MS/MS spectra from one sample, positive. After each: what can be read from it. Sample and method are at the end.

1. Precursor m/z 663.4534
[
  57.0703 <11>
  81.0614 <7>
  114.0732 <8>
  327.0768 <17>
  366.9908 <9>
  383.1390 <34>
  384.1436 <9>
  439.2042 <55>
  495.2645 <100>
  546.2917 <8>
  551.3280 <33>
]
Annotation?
[M+H]+ of C42H63O4P; probably Tris(2,4-di-tert-butylphenyl)phosphate, CC(C)(C)c1ccc(OP(=O)(Oc2ccc(C(C)(C)C)cc2C(C)(C)C)Oc2ccc(C(C)(C)C)cc2C(C)(C)C)c(C(C)(C)C)c1 or a near isomer. Class: Organic phosphoric acids and derivatives. Elutes at 321 s.
Peak assignments: 57.0703 C4H9+; 439.2042 C26H32O4P+; 495.2645 C30H40O4P+; 551.3280 C34H48O4P+
Candidates for C42H63O4P [M+H]+, with the chance of each: Tris(2,4-di-tert-butylphenyl)phosphate, CC(C)(C)c1ccc(OP(=O)(Oc2ccc(C(C)(C)C)cc2C(C)(C)C)Oc2ccc(C(C)(C)C)cc2C(C)(C)C)c(C(C)(C)C)c1, p=0.30; tris(3,5-ditert-butylphenyl) phosphate, CC(C)(C)c1cc(OP(=O)(Oc2cc(C(C)(C)C)cc(C(C)(C)C)c2)Oc2cc(C(C)(C)C)cc(C(C)(C)C)c2)cc(C(C)(C)C)c1, p=0.05; tris[2-(2,4,4-trimethylpentan-2-yl)phenyl] phosphate, CC(C)(C)CC(C)(C)c1ccccc1OP(=O)(Oc1ccccc1C(C)(C)CC(C)(C)C)Oc1ccccc1C(C)(C)CC(C)(C)C, p=0.05; not listed, p=0.60

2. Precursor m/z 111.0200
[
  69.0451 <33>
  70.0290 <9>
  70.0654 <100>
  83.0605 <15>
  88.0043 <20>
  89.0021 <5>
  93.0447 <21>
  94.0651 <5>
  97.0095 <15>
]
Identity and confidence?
Not annotated. Elutes at 342 s.

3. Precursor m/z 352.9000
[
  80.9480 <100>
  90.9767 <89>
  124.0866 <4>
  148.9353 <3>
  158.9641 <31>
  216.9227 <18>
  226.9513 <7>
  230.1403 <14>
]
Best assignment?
Likely inorganic or metal-containing ion. Elutes at 349 s.

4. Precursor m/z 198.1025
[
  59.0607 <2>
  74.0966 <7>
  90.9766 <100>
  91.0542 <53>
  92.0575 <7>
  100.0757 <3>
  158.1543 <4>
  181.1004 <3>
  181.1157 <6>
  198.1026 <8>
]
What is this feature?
Fragments with one fitting formula: 91.0542 C7H7+, 74.0966 C4H12N+. Often a marker: 91.0542 (benzyl or tropylium); isomers are possible. Elutes at 351 s.

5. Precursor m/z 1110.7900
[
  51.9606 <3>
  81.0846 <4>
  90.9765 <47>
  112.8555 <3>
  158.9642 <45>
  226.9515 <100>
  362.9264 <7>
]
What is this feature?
Reads as salt cluster ion (C16H12O28F6Na15+). Elutes at 351 s.

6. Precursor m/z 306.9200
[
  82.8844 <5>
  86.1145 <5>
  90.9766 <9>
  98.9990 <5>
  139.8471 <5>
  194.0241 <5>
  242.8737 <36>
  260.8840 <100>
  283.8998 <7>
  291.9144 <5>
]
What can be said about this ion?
Likely inorganic or metal-containing ion. Elutes at 360 s.

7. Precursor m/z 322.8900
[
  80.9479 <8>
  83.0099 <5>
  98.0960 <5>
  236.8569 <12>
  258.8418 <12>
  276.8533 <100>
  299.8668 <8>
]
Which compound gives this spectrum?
Likely inorganic or metal-containing ion. Elutes at 361 s.

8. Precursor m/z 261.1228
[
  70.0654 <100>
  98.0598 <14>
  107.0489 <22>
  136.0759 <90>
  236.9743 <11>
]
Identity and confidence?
Fragments with one fitting formula: 136.0759 C8H10NO+, 107.0489 C7H7O+, 98.0598 C5H8NO+, 70.0654 C4H8N+. Often a marker: 136.0759 (tyrosine immonium), 70.0654 (proline immonium); isomers are possible. Formula candidates: C14H17N2O3+, score 0.39. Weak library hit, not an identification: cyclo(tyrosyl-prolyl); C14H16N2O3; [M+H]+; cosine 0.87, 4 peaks. Elutes at 363 s.

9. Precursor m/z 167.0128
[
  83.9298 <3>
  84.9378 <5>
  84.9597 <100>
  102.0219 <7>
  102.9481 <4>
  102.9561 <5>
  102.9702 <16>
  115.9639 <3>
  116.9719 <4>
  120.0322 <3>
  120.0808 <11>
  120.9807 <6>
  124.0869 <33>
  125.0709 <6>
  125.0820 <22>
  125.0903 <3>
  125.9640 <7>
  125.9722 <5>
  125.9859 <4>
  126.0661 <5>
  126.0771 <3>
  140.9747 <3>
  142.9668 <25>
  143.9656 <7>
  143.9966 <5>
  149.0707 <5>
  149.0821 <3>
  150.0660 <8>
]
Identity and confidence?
Likely inorganic or metal-containing ion. A better scan would help confirm this. Elutes at 364 s.

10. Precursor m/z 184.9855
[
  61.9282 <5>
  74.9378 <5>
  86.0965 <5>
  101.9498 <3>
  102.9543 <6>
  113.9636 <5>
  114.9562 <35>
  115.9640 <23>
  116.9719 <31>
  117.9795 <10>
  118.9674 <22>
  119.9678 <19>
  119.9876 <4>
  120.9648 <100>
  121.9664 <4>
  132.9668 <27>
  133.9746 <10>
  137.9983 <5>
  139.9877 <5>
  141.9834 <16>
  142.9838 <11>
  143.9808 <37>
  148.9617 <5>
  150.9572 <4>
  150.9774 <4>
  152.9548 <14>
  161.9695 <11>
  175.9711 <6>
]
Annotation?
Likely inorganic or metal-containing ion. Elutes at 364 s.

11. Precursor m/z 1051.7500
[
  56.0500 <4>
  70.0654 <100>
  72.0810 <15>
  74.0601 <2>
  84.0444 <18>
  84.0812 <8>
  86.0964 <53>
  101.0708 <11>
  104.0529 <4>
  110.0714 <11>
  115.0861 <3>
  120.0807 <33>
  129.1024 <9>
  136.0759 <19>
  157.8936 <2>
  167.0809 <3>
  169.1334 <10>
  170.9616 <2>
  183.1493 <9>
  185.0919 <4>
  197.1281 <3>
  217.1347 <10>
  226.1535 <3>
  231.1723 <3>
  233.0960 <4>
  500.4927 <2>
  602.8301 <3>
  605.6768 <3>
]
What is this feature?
Fragments with one fitting formula: 169.1334 C9H17N2O+, 136.0759 C8H10NO+, 129.1024 C6H13N2O+, 120.0807 C8H10N+, 110.0714 C5H8N3+, 101.0708 C4H9N2O+, 86.0964 C5H12N+, 84.0812 C5H10N+, 84.0444 C4H6NO+, 72.0810 C4H10N+, 70.0654 C4H8N+. Often a marker: 136.0759 (tyrosine immonium), 120.0807 (phenylalanine immonium), 86.0964 (leucine or isoleucine immonium); isomers are possible. Elutes at 380 s.

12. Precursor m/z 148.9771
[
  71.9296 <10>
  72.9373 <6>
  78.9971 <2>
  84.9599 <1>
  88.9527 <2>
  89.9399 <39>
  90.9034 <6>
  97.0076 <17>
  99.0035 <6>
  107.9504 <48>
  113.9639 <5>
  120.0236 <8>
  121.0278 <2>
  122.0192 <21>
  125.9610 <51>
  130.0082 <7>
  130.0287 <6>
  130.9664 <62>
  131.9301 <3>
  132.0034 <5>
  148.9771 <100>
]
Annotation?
Likely inorganic or metal-containing ion. Elutes at 438 s.

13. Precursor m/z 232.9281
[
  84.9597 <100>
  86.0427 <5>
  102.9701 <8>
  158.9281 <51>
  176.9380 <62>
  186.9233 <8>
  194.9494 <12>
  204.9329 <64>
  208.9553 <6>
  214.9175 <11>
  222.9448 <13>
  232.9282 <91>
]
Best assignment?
Likely inorganic or metal-containing ion. Elutes at 502 s.

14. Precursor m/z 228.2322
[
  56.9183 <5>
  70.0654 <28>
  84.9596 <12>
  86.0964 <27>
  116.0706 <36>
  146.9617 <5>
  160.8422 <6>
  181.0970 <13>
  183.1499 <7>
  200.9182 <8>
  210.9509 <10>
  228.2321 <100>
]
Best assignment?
Ion C14H30NO+, likely [M+H]+ of C14H29NO; structure open. Elutes at 551 s.

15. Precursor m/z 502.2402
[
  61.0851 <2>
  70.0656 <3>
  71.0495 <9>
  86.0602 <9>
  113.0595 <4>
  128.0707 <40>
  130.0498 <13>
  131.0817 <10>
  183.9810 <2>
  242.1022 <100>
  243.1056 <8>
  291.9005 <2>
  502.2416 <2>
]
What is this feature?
Fragments with one fitting formula: 131.0817 C5H11N2O2+, 130.0498 C5H8NO3+, 128.0707 C6H10NO2+, 86.0602 C4H8NO+, 71.0495 C4H7O+. Formula candidates: C22H36N3O10+, score 0.39. Elutes at 598 s.

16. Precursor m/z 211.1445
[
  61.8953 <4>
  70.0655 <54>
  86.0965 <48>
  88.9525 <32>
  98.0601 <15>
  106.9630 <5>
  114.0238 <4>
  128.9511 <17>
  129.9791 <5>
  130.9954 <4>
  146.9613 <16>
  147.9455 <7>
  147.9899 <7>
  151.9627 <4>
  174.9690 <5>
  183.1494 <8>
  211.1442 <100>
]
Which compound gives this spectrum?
Tentatively Cyclo(proline-leucine), CC(C)CC1NC(=O)C2CCCN2C1=O or a related isomer (C11H18N2O2, [M+H]+). Class: Carboxylic acids and derivatives. Elutes at 601 s.
Peak assignments: 70.0655 C4H8N+; 86.0965 C5H12N+; 98.0601 C5H8NO+; 183.1494 C10H19N2O+; 211.1442 C11H19N2O2+ (precursor)
Candidates for C11H18N2O2 [M+H]+, with the chance of each: Cyclo(proline-leucine), CC(C)CC1NC(=O)C2CCCN2C1=O, p=0.15; not listed, p=0.85

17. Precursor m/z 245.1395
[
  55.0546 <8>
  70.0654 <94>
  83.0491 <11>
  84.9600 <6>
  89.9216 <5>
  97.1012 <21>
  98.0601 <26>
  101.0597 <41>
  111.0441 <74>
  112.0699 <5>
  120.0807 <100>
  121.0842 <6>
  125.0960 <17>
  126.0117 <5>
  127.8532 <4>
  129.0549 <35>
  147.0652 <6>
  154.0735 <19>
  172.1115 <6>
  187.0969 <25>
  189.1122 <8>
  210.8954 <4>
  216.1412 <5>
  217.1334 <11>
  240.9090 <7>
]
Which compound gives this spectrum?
Fragments with one fitting formula: 147.0652 C6H11O4+, 129.0549 C6H9O3+, 125.0960 C8H13O+, 120.0807 C8H10N+, 111.0441 C6H7O2+, 101.0597 C5H9O2+, 98.0601 C5H8NO+, 97.1012 C7H13+, 83.0491 C5H7O+, 70.0654 C4H8N+, 55.0546 C4H7+. Often a marker: 120.0807 (phenylalanine immonium), 70.0654 (proline immonium); isomers are possible. Elutes at 608 s.

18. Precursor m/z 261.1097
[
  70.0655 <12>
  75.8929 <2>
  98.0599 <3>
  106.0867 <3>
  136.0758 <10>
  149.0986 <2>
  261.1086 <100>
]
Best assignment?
Fragments with one fitting formula: 136.0758 C8H10NO+, 106.0867 C4H12NO2+, 98.0599 C5H8NO+, 70.0655 C4H8N+. Often a marker: 136.0758 (tyrosine immonium), 70.0655 (proline immonium); isomers are possible. Elutes at 623 s.

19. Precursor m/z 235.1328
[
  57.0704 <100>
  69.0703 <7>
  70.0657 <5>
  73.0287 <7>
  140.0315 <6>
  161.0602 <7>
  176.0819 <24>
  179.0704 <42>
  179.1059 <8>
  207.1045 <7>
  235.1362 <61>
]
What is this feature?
Precursor loses C4H8 to 179.0704. Formula candidates: C14H19O3+, score 0.76. Assuming C14H19O3+: peaks explained: 179.1059 C11H15O2+, 179.0704 C10H11O3+, 161.0602 C10H9O2+, 73.0287 C3H5O2+, 69.0703 C5H9+, 57.0704 C4H9+. Elutes at 632 s.

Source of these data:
Instrument: Q Exactive
Study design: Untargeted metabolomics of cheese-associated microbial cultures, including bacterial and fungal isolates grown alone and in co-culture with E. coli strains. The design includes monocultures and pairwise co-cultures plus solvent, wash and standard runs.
Method: C18 RP-UHPLC positive, Q Exactive
Run type: blank
Data set: cheese cultures - Jan 2018
Tags: cheese, bacteria, fungi, untargeted
Accession: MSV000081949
